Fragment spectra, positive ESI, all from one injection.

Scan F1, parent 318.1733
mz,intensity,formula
136.0593,100,C4H10NO4+
152.1077,65,C9H14NO+
91.9192,31,
159.0332,25,
178.0621,23,
220.9102,23,
310.8369,21,
107.0476,21,C7H7O+
131.0785,21,
262.0579,20,
What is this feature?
Likely methscopolamine, C[N+]1(C)C2CC(OC(=O)C(CO)c3ccccc3)CC1C1OC12 or a close isomer (C18H24NO4, [M]+). A better scan would help confirm this. Observed at 2.5 min.
Candidates, with the chance of each: methscopolamine, C[N+]1(C)C2CC(OC(=O)C(CO)c3ccccc3)CC1C1OC12 as [M]+, p=35%; CN1C2CC(OC(=O)C(CO)c3ccccc3)CC1C1OC1C2 as [M+H]+, p=6%; hyoscyamal, CN1C2CCC1(C=O)CC(OC(=O)C(CO)c1ccccc1)C2 as [M+H]+, p=4%; not listed, p=55%

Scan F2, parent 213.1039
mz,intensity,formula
170.0818,100,
198.0751,37,
169.0741,35,C11H9N2+ loss of C2H4O
171.0840,18,
144.0788,12,C10H10N+ loss of C3H3NO
101.9485,12,
91.0548,11,C7H7+
199.0861,11,C12H11N2O+ loss of CH2
70.0424,11,
171.0491,11,
Identity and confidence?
Tentative composition C13H13N2O+. Observed at 2.8 min.
Candidates for C13H12N2O [M+H]+, with the chance of each: Harmine, COc1ccc2c(c1)[nH]c1c(C)nccc12, p=21%; 6-Methoxyharman, COc1ccc2[nH]c3c(C)nccc3c2c1, p=8%; 7-methoxy-1-methyl-2H-pyrido[3,4-b]indole, COc1ccc2c3cc[nH]c(C)c-3nc2c1, p=4%; not listed, p=67%

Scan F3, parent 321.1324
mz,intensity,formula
136.0598,100,
208.0910,13,
319.1594,13,
137.0592,12,C8H9O2+
174.9602,12,
119.0372,10,
120.0390,10,
153.1080,10,
254.0595,10,
150.9214,10,
What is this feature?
Tentatively 5'-(N-Cyclopropyl)carboxamidoadenosine, Nc1ncnc2c1ncn2C1OC(C(=O)NC2CC2)C(O)C1O (C13H16N6O4, [M+H]+). Observed at 2.5 min.
Candidates for C13H16N6O4 [M+H]+, with the chance of each: 5'-(N-Cyclopropyl)carboxamidoadenosine, Nc1ncnc2c1ncn2C1OC(C(=O)NC2CC2)C(O)C1O, p=54%; not listed, p=46%

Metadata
Mass spectrometer: maXis
Study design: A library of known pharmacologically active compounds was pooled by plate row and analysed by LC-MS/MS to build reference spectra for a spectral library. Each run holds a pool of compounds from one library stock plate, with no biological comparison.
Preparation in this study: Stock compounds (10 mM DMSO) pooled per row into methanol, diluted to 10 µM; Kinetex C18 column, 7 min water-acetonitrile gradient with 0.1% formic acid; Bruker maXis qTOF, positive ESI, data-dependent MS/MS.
Extract: methanol
Dose: 10 µM
Run type: standard
Study: NIH Pharmacologically Active Library
MassIVE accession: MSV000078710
